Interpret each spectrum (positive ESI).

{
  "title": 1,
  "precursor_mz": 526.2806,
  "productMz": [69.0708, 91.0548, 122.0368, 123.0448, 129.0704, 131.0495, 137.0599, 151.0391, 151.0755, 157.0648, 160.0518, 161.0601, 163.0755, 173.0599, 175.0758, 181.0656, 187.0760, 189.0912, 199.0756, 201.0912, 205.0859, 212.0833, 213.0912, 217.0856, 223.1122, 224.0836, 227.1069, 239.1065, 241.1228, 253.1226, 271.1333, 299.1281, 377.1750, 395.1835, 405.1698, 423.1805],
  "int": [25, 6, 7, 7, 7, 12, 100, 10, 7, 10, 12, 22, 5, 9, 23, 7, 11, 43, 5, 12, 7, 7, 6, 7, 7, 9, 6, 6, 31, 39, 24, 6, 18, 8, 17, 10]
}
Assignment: Ion formula probably C30H40NO7+. Estimated probability 0.69. Collision energy 27.5.
Peak formulas, by exact mass: 423.1805: C25H27O6+; 377.1750: C24H25O4+; 299.1281: C18H19O4+; 271.1333: C17H19O3+; 253.1226: C17H17O2+; 241.1228: C16H17O2+; 239.1065: C16H15O2+; 227.1069: C15H15O2+; 223.1122: C16H15O+; 217.0856: C13H13O3+; 213.0912: C14H13O2+; 205.0859: C12H13O3+; 201.0912: C13H13O2+; 199.0756: C13H11O2+; 189.0912: C12H13O2+; 187.0760: C12H11O2+; 181.0656: C13H9O+; 175.0758: C11H11O2+; 173.0599: C11H9O2+; 163.0755: C10H11O2+; 161.0601: C10H9O2+; 160.0518: C10H8O2+•; 157.0648: C11H9O+; 151.0755: C9H11O2+; 151.0391: C8H7O3+; 137.0599: C8H9O2+; 131.0495: C9H7O+; 129.0704: C10H9+; 123.0448: C7H7O2+; 91.0548: C7H7+; 69.0708: C5H9+

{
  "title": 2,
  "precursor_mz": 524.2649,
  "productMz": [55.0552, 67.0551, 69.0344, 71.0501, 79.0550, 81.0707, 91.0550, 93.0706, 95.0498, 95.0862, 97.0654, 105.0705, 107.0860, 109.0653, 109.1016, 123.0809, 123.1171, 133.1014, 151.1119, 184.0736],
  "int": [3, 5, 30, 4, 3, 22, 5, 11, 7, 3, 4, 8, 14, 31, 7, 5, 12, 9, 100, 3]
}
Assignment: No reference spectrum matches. No formula scored well. By mass alone: 151.1119 C10H15O+, 133.1014 C10H13+, 123.1171 C9H15+, 123.0809 C8H11O+, 109.1016 C8H13+, 109.0653 C7H9O+, 107.0860 C8H11+, 105.0705 C8H9+, 95.0498 C6H7O+, 93.0706 C7H9+. Collision energy 27.5.

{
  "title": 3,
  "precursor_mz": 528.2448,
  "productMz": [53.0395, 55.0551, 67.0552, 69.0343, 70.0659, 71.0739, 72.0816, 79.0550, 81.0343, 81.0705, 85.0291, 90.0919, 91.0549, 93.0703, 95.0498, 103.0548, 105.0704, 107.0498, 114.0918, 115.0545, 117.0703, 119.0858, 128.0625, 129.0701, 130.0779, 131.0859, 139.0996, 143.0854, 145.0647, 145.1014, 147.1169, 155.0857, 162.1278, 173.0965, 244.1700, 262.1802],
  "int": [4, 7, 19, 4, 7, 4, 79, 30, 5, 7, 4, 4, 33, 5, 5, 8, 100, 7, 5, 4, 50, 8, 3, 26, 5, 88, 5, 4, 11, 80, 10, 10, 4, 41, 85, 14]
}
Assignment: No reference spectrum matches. Candidate ion formulas, none certain: C25H38NO11+ (80% of fragment height). Assuming C25H38NO11+: assigned ions: 262.1802 C16H24NO2+, 244.1700 C16H22NO+, 173.0965 C12H13O+, 155.0857 C12H11+, 147.1169 C11H15+, 145.1014 C11H13+, 145.0647 C10H9O+, 143.0854 C11H11+, 131.0859 C10H11+, 129.0701 C10H9+, 119.0858 C9H11+, 117.0703 C9H9+, 107.0498 C7H7O+, 105.0704 C8H9+, 103.0548 C8H7+, 95.0498 C6H7O+, 93.0703 C7H9+, 91.0549 C7H7+, 85.0291 C4H5O2+, 81.0705 C6H9+, 81.0343 C5H5O+, 79.0550 C6H7+, 69.0343 C4H5O+, 67.0552 C5H7+, 55.0551 C4H7+. Collision energy 27.5.

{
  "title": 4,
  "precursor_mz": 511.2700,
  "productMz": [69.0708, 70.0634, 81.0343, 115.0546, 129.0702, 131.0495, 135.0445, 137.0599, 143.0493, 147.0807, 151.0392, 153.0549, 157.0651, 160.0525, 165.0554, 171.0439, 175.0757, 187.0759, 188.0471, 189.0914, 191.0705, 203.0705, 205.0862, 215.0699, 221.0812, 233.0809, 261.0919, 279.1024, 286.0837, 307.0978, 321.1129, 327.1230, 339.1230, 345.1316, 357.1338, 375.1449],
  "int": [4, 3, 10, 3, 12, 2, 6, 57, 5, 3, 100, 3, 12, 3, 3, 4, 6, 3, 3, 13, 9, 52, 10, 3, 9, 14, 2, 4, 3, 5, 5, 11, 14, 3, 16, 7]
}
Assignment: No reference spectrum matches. Candidate ion formulas, none certain: C30H39O7+ (100% of fragment height). Assuming C30H39O7+: main product ions: 375.1449 C20H23O7+, 357.1338 C20H21O6+, 339.1230 C20H19O5+, 327.1230 C19H19O5+, 321.1129 C20H17O4+, 307.0978 C19H15O4+, 233.0809 C13H13O4+, 221.0812 C12H13O4+, 205.0862 C12H13O3+, 203.0705 C12H11O3+, 191.0705 C11H11O3+, 189.0914 C12H13O2+, 175.0757 C11H11O2+, 157.0651 C11H9O+, 151.0392 C8H7O3+, 143.0493 C10H7O+, 137.0599 C8H9O2+, 135.0445 C8H7O2+, 129.0702 C10H9+, 81.0343 C5H5O+, 69.0708 C5H9+. Collision energy 27.5.

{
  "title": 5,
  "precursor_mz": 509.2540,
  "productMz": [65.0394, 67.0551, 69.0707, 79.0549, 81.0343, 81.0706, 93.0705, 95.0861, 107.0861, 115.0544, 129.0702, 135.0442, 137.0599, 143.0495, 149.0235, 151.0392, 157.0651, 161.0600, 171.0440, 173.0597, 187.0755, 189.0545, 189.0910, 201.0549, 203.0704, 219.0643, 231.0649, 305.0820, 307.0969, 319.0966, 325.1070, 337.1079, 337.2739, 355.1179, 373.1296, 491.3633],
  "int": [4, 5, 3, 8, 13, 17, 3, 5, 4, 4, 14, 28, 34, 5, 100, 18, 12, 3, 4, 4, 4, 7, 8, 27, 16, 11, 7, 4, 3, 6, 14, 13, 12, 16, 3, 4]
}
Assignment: C30H37O7+; most likely C30H36O7 as [M+H]+. No structure assigned. Estimated probability 0.76. Collision energy 27.5.
Peak formulas, by exact mass: 355.1179: C20H19O6+; 337.1079: C20H17O5+; 325.1070: C19H17O5+; 319.0966: C20H15O4+; 231.0649: C13H11O4+; 203.0704: C12H11O3+; 201.0549: C12H9O3+; 189.0910: C12H13O2+; 189.0545: C11H9O3+; 187.0755: C12H11O2+; 171.0440: C11H7O2+; 157.0651: C11H9O+; 151.0392: C8H7O3+; 149.0235: C8H5O3+; 143.0495: C10H7O+; 137.0599: C8H9O2+; 135.0442: C8H7O2+; 129.0702: C10H9+; 95.0861: C7H11+; 81.0706: C6H9+; 81.0343: C5H5O+; 79.0549: C6H7+; 67.0551: C5H7+; 65.0394: C5H5+

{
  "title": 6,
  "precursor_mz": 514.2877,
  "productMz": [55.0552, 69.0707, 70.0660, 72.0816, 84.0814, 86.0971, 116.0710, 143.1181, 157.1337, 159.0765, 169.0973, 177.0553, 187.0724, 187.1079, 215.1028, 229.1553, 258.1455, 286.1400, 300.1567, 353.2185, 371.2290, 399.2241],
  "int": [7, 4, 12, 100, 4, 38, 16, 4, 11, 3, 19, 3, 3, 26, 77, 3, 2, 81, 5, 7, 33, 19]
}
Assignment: Ion formula probably C23H40N5O8+. Estimated probability 0.68. Collision energy 27.5.
Peak formulas, by exact mass: 399.2241: C18H31N4O6+; 371.2290: C17H31N4O5+; 300.1567: C13H22N3O5+; 286.1400: C12H20N3O5+; 215.1028: C9H15N2O4+; 187.1079: C8H15N2O3+; 169.0973: C8H13N2O2+; 157.1337: C8H17N2O+; 116.0710: C5H10NO2+; 86.0971: C5H12N+; 84.0814: C5H10N+; 72.0816: C4H10N+; 70.0660: C4H8N+; 69.0707: C5H9+; 55.0552: C4H7+

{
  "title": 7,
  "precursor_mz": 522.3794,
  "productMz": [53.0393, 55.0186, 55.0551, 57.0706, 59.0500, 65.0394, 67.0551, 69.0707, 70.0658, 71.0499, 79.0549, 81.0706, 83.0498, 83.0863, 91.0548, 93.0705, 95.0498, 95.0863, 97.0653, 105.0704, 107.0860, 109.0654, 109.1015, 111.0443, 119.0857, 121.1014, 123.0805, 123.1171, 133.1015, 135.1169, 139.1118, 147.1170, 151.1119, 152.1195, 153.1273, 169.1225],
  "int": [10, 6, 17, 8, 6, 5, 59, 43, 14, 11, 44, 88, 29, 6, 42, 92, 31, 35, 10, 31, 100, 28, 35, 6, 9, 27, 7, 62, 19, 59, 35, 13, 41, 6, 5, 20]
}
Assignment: Ion formula probably C30H52NO6+. Estimated probability 0.70. Collision energy 27.5.
Peak formulas, by exact mass: 169.1225: C10H17O2+; 153.1273: C10H17O+; 151.1119: C10H15O+; 147.1170: C11H15+; 139.1118: C9H15O+; 135.1169: C10H15+; 133.1015: C10H13+; 123.1171: C9H15+; 123.0805: C8H11O+; 121.1014: C9H13+; 119.0857: C9H11+; 111.0443: C6H7O2+; 109.1015: C8H13+; 109.0654: C7H9O+; 107.0860: C8H11+; 105.0704: C8H9+; 97.0653: C6H9O+; 95.0863: C7H11+; 95.0498: C6H7O+; 93.0705: C7H9+; 91.0548: C7H7+; 83.0863: C6H11+; 83.0498: C5H7O+; 81.0706: C6H9+; 79.0549: C6H7+; 71.0499: C4H7O+; 69.0707: C5H9+; 67.0551: C5H7+; 65.0394: C5H5+; 59.0500: C3H7O+; 57.0706: C4H9+; 55.0551: C4H7+; 55.0186: C3H3O+; 53.0393: C4H5+

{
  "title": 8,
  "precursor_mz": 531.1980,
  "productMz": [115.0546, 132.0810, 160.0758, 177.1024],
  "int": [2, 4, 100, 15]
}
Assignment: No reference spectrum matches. Candidate ion formulas, none certain: C26H31N2O10+ (94% of fragment height). Assuming C26H31N2O10+: fragments: 177.1024 C10H13N2O+, 160.0758 C10H10NO+. Collision energy 27.5.

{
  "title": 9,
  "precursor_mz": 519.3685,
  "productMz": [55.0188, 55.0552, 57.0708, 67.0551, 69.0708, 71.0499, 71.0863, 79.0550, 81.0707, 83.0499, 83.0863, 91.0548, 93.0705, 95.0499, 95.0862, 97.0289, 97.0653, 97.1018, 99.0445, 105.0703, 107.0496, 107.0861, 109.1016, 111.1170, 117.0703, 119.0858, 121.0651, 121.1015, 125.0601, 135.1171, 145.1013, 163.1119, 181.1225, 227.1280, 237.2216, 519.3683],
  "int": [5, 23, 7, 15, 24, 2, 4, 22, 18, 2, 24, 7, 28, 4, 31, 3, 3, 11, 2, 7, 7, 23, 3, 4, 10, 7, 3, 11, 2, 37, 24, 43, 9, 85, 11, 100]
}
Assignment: Ion formula probably C31H51O6+. Estimated probability 0.77. Collision energy 27.5.
Peak formulas, by exact mass: 519.3683: precursor; 237.2216: C16H29O+; 227.1280: C12H19O4+; 181.1225: C11H17O2+; 163.1119: C11H15O+; 145.1013: C11H13+; 135.1171: C10H15+; 121.1015: C9H13+; 119.0858: C9H11+; 117.0703: C9H9+; 111.1170: C8H15+; 107.0861: C8H11+; 107.0496: C7H7O+; 105.0703: C8H9+; 97.1018: C7H13+; 95.0862: C7H11+; 95.0499: C6H7O+; 93.0705: C7H9+; 91.0548: C7H7+; 83.0863: C6H11+; 81.0707: C6H9+; 79.0550: C6H7+; 71.0863: C5H11+; 69.0708: C5H9+; 67.0551: C5H7+; 57.0708: C4H9+; 55.0552: C4H7+; 55.0188: C3H3O+

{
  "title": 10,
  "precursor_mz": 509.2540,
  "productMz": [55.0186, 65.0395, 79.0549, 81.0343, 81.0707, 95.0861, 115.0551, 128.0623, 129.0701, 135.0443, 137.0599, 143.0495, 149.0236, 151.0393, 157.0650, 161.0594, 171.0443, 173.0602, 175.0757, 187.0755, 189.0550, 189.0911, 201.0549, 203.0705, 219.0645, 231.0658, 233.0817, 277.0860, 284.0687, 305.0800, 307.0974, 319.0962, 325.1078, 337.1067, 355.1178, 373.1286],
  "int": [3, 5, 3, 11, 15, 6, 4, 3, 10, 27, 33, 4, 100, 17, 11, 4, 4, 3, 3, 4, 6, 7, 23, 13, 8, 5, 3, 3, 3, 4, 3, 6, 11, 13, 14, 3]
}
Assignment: C30H37O7+; most likely C30H36O7 as [M+H]+. No structure assigned. Estimated probability 0.76. Collision energy 27.5.
Peak formulas, by exact mass: 355.1178: C20H19O6+; 337.1067: C20H17O5+; 325.1078: C19H17O5+; 319.0962: C20H15O4+; 231.0658: C13H11O4+; 203.0705: C12H11O3+; 201.0549: C12H9O3+; 189.0911: C12H13O2+; 189.0550: C11H9O3+; 187.0755: C12H11O2+; 171.0443: C11H7O2+; 157.0650: C11H9O+; 151.0393: C8H7O3+; 149.0236: C8H5O3+; 137.0599: C8H9O2+; 135.0443: C8H7O2+; 129.0701: C10H9+; 95.0861: C7H11+; 81.0707: C6H9+; 81.0343: C5H5O+; 65.0395: C5H5+

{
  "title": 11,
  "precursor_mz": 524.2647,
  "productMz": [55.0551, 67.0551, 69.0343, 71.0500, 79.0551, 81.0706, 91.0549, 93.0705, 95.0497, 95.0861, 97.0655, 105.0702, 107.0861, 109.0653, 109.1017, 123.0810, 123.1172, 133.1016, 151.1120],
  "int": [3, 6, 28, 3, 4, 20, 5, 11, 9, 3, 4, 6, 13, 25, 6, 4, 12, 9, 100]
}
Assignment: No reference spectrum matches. Candidate ion formulas, none certain: C30H38NO7+ (79% of fragment height). Top candidate: [M+H]+ of C30H37NO7. Assuming C30H38NO7+: peaks explained: 151.1120 C10H15O+, 133.1016 C10H13+, 123.1172 C9H15+, 123.0810 C8H11O+, 109.1017 C8H13+, 109.0653 C7H9O+, 107.0861 C8H11+, 105.0702 C8H9+, 95.0497 C6H7O+, 93.0705 C7H9+, 91.0549 C7H7+, 81.0706 C6H9+, 69.0343 C4H5O+, 67.0551 C5H7+. Collision energy 27.5.

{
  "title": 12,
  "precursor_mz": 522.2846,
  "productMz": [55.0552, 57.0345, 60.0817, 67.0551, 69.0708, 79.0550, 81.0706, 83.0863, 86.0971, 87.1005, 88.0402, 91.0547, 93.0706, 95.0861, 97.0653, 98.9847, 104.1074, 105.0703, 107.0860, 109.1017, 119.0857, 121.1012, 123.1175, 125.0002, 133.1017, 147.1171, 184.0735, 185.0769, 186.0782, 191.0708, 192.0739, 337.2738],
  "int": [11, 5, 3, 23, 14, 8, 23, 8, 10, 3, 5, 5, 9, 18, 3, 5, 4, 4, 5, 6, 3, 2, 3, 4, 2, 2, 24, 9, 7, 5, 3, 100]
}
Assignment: A weak lead: LPS 18:2, C24H44NO9P, [M+H]+. Estimated probability 0.52. Collision energy 27.5.
Peak formulas, by exact mass: 337.2738: C21H37O3+; 191.0708: C11H11O3+; 184.0735: C5H15NO4P+; 125.0002: C2H6O4P+; 109.1017: C8H13+; 107.0860: C8H11+; 105.0703: C8H9+; 98.9847: H4O4P+; 95.0861: C7H11+; 93.0706: C7H9+; 91.0547: C7H7+; 88.0402: C3H6NO2+; 86.0971: C5H12N+; 83.0863: C6H11+; 81.0706: C6H9+; 79.0550: C6H7+; 69.0708: C5H9+; 67.0551: C5H7+; 57.0345: C3H5O+; 55.0552: C4H7+

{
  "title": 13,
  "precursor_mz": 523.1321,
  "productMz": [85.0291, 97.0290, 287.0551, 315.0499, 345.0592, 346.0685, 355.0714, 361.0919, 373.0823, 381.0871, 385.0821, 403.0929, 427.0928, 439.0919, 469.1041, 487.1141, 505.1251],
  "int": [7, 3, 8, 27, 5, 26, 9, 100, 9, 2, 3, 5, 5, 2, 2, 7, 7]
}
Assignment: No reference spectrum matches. Candidate ion formulas, none certain: C24H24N2NaO10+ (90% of fragment height). By mass alone: 85.0291 C4H5O2+. Collision energy 27.5.

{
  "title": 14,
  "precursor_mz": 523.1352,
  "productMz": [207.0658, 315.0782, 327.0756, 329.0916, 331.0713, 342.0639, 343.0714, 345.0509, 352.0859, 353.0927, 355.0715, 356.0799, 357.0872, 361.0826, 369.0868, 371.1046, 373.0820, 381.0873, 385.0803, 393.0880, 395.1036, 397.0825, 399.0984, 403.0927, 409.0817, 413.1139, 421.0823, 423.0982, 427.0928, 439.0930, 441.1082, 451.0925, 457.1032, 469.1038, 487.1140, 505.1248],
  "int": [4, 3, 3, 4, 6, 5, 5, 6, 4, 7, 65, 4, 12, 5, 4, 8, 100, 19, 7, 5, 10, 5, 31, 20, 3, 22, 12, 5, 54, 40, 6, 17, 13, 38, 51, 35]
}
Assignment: C26H23N2O10+; most likely C26H22N2O10 as [M+H]+. No structure assigned. Estimated probability 0.78. Collision energy 27.5.
Peak formulas, by exact mass: 505.1248: C26H21N2O9+; 487.1140: C26H19N2O8+; 469.1038: C26H17N2O7+; 457.1032: C25H17N2O7+; 451.0925: C26H15N2O6+; 441.1082: C25H17N2O6+; 439.0930: C25H15N2O6+; 427.0928: C24H15N2O6+; 423.0982: C25H15N2O5+; 421.0823: C25H13N2O5+; 413.1139: C24H17N2O5+; 403.0927: C22H15N2O6+; 399.0984: C23H15N2O5+; 397.0825: C23H13N2O5+; 395.1036: C24H15N2O4+; 393.0880: C24H13N2O4+; 381.0873: C23H13N2O4+; 373.0820: C21H13N2O5+; 371.1046: C22H15N2O4+; 369.0868: C22H13N2O4+; 361.0826: C20H13N2O5+; 357.0872: C21H13N2O4+; 355.0715: C21H11N2O4+; 353.0927: C22H13N2O3+; 343.0714: C20H11N2O4+; 331.0713: C19H11N2O4+

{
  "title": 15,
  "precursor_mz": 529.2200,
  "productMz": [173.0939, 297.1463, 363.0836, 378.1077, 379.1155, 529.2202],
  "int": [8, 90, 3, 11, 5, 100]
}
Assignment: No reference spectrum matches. Candidate ion formulas, none certain: C30H34NaO7+ (100% of fragment height). Top candidate: [M+Na]+ of C30H34O7. Assuming C30H34NaO7+: fragments: 379.1155 C20H20NaO6+, 297.1463 C17H22NaO3+, 173.0939 C10H14NaO+. Collision energy 27.5.

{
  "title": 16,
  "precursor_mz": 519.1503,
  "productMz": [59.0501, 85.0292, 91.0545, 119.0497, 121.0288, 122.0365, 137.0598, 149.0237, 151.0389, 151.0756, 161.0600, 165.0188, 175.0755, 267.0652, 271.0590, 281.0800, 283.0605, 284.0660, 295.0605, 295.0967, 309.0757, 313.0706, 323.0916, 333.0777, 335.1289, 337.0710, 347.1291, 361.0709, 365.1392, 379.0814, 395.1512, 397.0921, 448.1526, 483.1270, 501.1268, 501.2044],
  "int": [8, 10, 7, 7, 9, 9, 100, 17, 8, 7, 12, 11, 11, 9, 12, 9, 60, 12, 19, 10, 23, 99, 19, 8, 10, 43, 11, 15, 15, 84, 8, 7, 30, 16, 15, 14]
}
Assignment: Ion formula probably C25H27O12+. Estimated probability 0.83. Collision energy 27.5.
Peak formulas, by exact mass: 397.0921: C21H17O8+; 395.1512: C23H23O6+; 365.1392: C22H21O5+; 347.1291: C22H19O4+; 337.0710: C19H13O6+; 335.1289: C21H19O4+; 323.0916: C19H15O5+; 313.0706: C17H13O6+; 309.0757: C18H13O5+; 295.0967: C18H15O4+; 295.0605: C17H11O5+; 283.0605: C16H11O5+; 267.0652: C16H11O4+; 175.0755: C11H11O2+; 165.0188: C8H5O4+; 161.0600: C10H9O2+; 151.0756: C9H11O2+; 151.0389: C8H7O3+; 149.0237: C8H5O3+; 137.0598: C8H9O2+; 121.0288: C7H5O2+; 119.0497: C8H7O+; 91.0545: C7H7+; 85.0292: C4H5O2+; 59.0501: C3H7O+

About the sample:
Source given for the study: Zanthoxylum armatum
Mass spectrometer: Q Exactive
Data set: Reference metabolome of Zanthoxylum armatum, several tissues, redundant spectra removed
